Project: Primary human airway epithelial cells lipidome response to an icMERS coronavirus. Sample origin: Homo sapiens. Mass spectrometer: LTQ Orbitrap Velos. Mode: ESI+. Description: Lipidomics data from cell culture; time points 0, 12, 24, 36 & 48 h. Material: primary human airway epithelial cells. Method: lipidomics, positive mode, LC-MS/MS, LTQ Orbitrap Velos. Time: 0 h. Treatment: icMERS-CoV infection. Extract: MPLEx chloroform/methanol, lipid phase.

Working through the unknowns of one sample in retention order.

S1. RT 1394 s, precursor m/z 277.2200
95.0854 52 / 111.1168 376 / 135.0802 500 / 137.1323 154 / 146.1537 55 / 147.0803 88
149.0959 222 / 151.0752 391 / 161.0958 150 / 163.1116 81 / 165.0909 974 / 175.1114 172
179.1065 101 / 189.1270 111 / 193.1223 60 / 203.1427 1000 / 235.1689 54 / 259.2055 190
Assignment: Not annotated.

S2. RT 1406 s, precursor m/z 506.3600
95.0855 7 / 104.1069 188 [C5H14NO+] / 109.1009 7 / 124.9999 10 / 181.0259 36 [C5H10O5P+] / 184.0730 51 [C5H15NO4P+]
240.0992 75 [C8H19NO5P+] / 365.3046 324 [C23H41O3+] / 447.2752 15 / 488.9473 8 / 506.3597 1000 [C26H53NO6P+ precursor]
Assignment: Ion C26H53NO6P+, likely [M+H]+ of C26H52NO6P; structure open. Class: Glycerophospholipids.

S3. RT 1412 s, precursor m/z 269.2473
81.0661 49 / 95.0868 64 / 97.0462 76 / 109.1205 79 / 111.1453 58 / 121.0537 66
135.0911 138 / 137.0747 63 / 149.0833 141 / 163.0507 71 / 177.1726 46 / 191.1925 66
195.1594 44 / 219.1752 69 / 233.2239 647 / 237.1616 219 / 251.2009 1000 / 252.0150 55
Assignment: Best ion formula, uncertain: C17H33O2+. Some main peaks are unassigned, so the spectrum may be mixed.

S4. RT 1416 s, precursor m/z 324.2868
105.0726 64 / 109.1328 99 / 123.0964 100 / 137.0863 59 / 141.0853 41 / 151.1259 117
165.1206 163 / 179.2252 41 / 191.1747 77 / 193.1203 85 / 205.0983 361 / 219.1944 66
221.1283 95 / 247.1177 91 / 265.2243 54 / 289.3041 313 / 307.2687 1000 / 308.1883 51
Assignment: Best ion formula, uncertain: C20H38NO2+. A better scan would help confirm this. Some main peaks are unassigned, so the spectrum may be mixed.

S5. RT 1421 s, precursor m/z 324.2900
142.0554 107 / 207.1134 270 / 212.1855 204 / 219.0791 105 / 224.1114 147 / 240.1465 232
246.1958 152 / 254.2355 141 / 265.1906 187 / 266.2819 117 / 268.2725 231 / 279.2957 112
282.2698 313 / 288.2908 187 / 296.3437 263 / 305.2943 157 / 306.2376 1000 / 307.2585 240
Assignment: Best ion formula, uncertain: C20H38NO2+. Some main peaks are unassigned, so the spectrum may be mixed.

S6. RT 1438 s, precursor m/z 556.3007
104.1069 227 [C5H14NO+] / 120.9660 925 / 133.0856 50 [C6H13O3+] / 145.9974 54 [C2H6NNaO3P+] / 164.0080 1000 [C2H8NNaO4P+] / 176.9921 24
177.1119 16 / 184.0732 36 / 204.9871 15 / 222.9975 61 [C4H9NaO7P+] / 229.1425 16 / 283.2625 15
393.2991 837 / 415.2812 621 [C24H40NaO4+] / 467.2528 450 / 510.2948 13 / 513.2581 538 [C24H43NaO8P+] / 556.3023 64 [C26H48NNaO8P+ precursor]
Assignment: Best ion formula, uncertain: C26H48NNaO8P+.

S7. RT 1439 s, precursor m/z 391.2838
95.0854 298 [C7H11+] / 97.0647 294 [C6H9O+] / 97.1011 373 [C7H13+] / 109.1011 687 [C8H13+] / 111.1167 286 [C8H15+] / 123.0806 169 [C8H11O+]
123.1166 544 [C9H15+] / 125.0960 223 [C8H13O+] / 125.1326 119 [C9H17+] / 127.1117 139 [C8H15O+] / 137.1322 330 [C10H17+] / 149.0230 1000 [C8H5O3+]
149.1324 164 [C11H17+] / 151.1479 371 [C11H19+] / 165.1640 114 [C12H21+] / 167.0854 278 [C13H11+] / 179.0854 118 [C14H11+] / 193.1011 200 [C15H13+]
Assignment: Best ion formula, uncertain: C24H39O4+.

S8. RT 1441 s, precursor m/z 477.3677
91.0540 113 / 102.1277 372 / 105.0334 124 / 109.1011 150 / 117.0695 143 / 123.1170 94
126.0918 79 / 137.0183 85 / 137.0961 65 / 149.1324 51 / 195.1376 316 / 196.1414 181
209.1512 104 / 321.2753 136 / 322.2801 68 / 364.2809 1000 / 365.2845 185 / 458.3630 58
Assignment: Fragments with one fitting formula: 149.1324 C11H17+, 126.0918 C7H12NO+, 123.1170 C9H15+, 117.0695 C9H9+, 109.1011 C8H13+, 102.1277 C6H16N+, 91.0540 C7H7+.

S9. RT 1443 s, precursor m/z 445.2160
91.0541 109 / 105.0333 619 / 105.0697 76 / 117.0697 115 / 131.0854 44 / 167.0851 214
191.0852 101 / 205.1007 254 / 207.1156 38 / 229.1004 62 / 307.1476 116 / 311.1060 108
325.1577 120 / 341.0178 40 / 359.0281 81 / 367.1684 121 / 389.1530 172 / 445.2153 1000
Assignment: Precursor loses C4H8 to 389.1530, C6H6 to 367.1684. Fragments with one fitting formula: 131.0854 C10H11+, 117.0697 C9H9+, 105.0697 C8H9+, 91.0541 C7H7+. Commonly read as 91.0541 (benzyl or tropylium), though other structures fit. Formula candidates: C32H29O2+ 0.13.

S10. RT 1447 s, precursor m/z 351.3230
91.0542 6 / 95.0854 7 / 105.0335 29 / 109.1012 13 [C8H13+] / 123.1164 8 / 127.0724 150
239.1975 289 [C11H23N6+] / 295.0209 24 / 306.2787 19 / 313.1101 6 / 315.1068 6 / 351.3224 1000 [C19H39N6+ precursor]
Assignment: Ion C19H39N6+, likely [M+H]+ of C19H38N6; structure open. Class: Triazines.
Structure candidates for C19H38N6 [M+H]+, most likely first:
- CC(C)(C)CC(C)(C)Nc1nc(N)nc(NC(C)(C)CC(C)(C)C)n1 (in silico), p=16%
- 2-N,4-N-bis(2-ethylhexyl)-1,3,5-triazine-2,4,6-triamine, CCCCC(CC)CNc1nc(N)nc(NCC(CC)CCCC)n1, p=3%
- none of these, p=81%

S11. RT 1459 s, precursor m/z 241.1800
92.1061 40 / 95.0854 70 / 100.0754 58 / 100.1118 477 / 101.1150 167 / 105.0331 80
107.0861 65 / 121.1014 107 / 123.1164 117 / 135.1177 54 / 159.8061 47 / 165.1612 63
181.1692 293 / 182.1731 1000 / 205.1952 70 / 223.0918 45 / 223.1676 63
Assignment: Best ion formula, uncertain: C14H25O3+. This spectrum alone may not be enough to confirm it.

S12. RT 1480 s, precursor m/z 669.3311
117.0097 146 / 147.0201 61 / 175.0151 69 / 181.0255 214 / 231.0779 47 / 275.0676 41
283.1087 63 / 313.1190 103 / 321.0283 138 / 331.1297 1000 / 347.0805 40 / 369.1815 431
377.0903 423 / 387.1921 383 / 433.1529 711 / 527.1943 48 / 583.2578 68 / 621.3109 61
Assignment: Formula candidates: C34H55O9P2+ 0.10.

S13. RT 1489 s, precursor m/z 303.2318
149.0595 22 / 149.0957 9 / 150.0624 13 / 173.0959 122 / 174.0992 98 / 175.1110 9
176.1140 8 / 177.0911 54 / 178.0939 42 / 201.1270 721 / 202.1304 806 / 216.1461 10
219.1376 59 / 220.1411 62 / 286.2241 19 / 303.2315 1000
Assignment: Best ion formula, uncertain: C20H31O2+.

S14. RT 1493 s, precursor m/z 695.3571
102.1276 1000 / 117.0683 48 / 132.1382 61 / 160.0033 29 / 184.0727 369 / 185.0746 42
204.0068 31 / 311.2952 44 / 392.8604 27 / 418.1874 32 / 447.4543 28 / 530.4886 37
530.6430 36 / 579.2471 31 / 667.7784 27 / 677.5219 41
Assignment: Fragments with one fitting formula: 132.1382 C7H18NO+, 102.1276 C6H16N+.

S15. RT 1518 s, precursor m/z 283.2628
91.0543 109 [C7H7+] / 95.0855 349 [C7H11+] / 97.1012 165 [C7H13+] / 107.0864 87 [C8H11+] / 109.1013 224 [C8H13+] / 111.1169 140 [C8H15+]
121.1011 164 [C9H13+] / 123.1168 123 [C9H15+] / 135.1166 131 [C10H15+] / 137.1307 85 / 149.1320 95 [C11H17+] / 177.1640 102
183.1749 117 [C12H23O+] / 227.0464 1000 / 247.2429 113 [C18H31+] / 253.2720 229 / 264.2680 92 / 265.2672 235
Assignment: Ion C18H35O2+, likely [M+H]+ of C18H34O2; structure open.

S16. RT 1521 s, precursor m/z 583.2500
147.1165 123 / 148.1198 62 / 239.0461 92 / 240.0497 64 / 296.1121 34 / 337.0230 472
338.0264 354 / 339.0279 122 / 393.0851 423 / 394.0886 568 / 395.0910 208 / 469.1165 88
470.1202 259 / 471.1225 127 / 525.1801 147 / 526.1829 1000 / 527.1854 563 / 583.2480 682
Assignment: Precursor loses C4H8 to 527.1854. Fragments with one fitting formula: 147.1165 C11H15+.

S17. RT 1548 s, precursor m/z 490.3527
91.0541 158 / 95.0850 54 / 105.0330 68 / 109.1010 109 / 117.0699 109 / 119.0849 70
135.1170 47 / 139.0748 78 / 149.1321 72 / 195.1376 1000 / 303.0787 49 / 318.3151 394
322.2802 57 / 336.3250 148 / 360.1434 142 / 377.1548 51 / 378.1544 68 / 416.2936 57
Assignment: Formula candidates: C29H48NO5+ 0.65. Assuming C29H48NO5+: main product ions: 336.3250 C22H42NO+, 318.3151 C22H40N+, 195.1376 C12H19O2+, 149.1321 C11H17+, 139.0748 C8H11O2+, 135.1170 C10H15+, 119.0849 C9H11+, 117.0699 C9H9+, 109.1010 C8H13+, 105.0330 C7H5O+, 95.0850 C7H11+, 91.0541 C7H7+.

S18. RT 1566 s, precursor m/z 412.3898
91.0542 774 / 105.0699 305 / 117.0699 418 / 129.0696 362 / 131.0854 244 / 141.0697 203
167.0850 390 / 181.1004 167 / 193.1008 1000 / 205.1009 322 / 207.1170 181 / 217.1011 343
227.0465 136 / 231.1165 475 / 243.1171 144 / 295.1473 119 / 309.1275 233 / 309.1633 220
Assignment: Fragments with one fitting formula: 141.0697 C11H9+, 131.0854 C10H11+, 129.0696 C10H9+, 117.0699 C9H9+, 105.0699 C8H9+, 91.0542 C7H7+. Commonly read as 91.0542 (benzyl or tropylium), though other structures fit.

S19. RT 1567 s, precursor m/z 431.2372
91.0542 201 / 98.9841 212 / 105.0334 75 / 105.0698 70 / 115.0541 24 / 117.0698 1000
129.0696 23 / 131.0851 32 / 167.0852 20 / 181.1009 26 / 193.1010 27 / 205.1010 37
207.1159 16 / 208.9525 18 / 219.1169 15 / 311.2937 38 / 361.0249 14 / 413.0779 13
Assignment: Fragments with one fitting formula: 117.0698 C9H9+, 105.0698 C8H9+, 91.0542 C7H7+. Commonly read as 91.0542 (benzyl or tropylium), though other structures fit.

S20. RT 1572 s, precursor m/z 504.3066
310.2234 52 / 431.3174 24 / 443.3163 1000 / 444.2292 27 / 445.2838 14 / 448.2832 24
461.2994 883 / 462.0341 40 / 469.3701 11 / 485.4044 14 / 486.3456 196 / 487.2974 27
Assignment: The ion is C23H48NNaO7P+. A better scan would help confirm this.

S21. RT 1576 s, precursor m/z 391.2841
95.0852 71 [C7H11+] / 97.1012 75 [C7H13+] / 107.0699 46 [C4H11O3+] / 109.1013 93 [C8H13+] / 111.1167 53 [C8H15+] / 123.0802 56 [C8H11O+]
123.1166 84 [C9H15+] / 125.0963 47 [C8H13O+] / 133.0855 513 / 137.1317 44 [C10H17+] / 149.0230 1000 [C8H5O3+] / 151.0966 66 [C6H15O4+]
151.1485 41 [C11H19+] / 167.0336 107 [C8H7O4+] / 177.1113 61 / 195.1223 230 / 251.0463 920 / 257.2001 49
Assignment: Best ion formula, uncertain: C24H39O4+.

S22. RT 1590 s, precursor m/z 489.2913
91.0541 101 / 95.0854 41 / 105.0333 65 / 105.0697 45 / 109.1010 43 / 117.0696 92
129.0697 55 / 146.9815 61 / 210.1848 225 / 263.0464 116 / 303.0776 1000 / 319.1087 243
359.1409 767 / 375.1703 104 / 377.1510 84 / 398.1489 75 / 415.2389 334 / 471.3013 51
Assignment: Fragments with one fitting formula: 129.0697 C10H9+, 117.0696 C9H9+, 91.0541 C7H7+.

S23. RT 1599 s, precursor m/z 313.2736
91.0542 10 [C7H7+] / 95.0855 107 [C7H11+] / 97.1011 39 [C7H13+] / 103.0753 14 [C5H11O2+] / 105.0335 6 / 109.1011 76 [C8H13+]
111.1169 12 [C8H15+] / 117.0911 10 [C6H13O2+] / 123.1166 43 [C9H15+] / 125.1323 6 [C9H17+] / 137.1322 18 [C10H17+] / 151.1477 9 [C11H19+]
165.1639 6 [C12H21+] / 193.1010 12 / 221.2258 8 [C16H29+] / 239.2366 46 [C16H31O+] / 257.2472 110 [C16H33O2+] / 313.2732 1000 [C19H37O3+ precursor]
Assignment: Likely the lipid MG 16:0 (C19H38O4, [M+H-H2O]+).

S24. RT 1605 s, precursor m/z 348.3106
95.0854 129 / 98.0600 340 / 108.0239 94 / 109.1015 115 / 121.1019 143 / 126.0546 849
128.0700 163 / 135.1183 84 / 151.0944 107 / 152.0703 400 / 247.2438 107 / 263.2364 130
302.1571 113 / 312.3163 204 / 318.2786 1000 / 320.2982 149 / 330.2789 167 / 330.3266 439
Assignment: Best ion formula, uncertain: C19H42NO4+. A better scan would help confirm this.

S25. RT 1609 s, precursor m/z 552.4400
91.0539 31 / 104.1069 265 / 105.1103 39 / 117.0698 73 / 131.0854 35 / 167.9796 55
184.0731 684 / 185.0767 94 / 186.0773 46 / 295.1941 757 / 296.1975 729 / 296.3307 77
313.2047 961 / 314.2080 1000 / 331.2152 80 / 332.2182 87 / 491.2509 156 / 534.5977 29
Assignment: Fragments with one fitting formula: 117.0698 C9H9+, 104.1069 C5H14NO+. Commonly read as 104.1069 (choline), though other structures fit.
